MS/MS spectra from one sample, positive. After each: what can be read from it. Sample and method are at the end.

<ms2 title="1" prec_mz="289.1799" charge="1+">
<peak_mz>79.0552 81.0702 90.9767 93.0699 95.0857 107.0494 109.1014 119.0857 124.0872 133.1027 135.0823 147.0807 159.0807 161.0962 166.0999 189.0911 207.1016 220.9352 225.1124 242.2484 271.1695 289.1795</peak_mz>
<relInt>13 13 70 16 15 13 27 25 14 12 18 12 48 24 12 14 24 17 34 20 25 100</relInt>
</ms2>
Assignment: Ion formula C18H25O3+; adduct and structure open. Observed at 4.5 min.

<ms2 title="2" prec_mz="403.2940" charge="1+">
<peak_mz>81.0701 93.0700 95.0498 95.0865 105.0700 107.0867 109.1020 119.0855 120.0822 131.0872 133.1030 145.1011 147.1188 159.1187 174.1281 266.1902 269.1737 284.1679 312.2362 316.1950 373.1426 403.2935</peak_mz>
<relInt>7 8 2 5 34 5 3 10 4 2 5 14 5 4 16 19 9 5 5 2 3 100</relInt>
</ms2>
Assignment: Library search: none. Formula: undetermined. Small ions: 174.1281 C12H16N+, 145.1011 C11H13+, 119.0855 C9H11+, 109.1020 C8H13+, 105.0700 C8H9+, 95.0498 C6H7O+, 93.0700 C7H9+, 81.0701 C6H9+. Observed at 4.5 min.

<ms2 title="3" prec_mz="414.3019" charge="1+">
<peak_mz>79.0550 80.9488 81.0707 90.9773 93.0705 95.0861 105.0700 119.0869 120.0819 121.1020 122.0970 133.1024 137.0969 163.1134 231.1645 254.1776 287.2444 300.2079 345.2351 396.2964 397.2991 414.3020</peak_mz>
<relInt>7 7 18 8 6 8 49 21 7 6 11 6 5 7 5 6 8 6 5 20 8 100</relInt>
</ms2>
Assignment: Ion formula probably C26H40NO3+. Confidence 0.82. Observed at 4.5 min.
Peak formulas, by exact mass: 79.0550 C6H7+; 81.0707 C6H9+; 93.0705 C7H9+; 95.0861 C7H11+; 105.0700 C8H9+; 122.0970 C8H12N+; 137.0969 C9H13O+; 300.2079 C20H28O2+•; 414.3020 precursor

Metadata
Species: Zea mays
Mass spectrometer: Q-Exactive
Preparation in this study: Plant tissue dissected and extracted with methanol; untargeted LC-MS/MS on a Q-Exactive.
Sample metadata: material: corn plant tissue; extract: methanol; treatment: untreated control
Project: Corn-Bacillus Interaction V
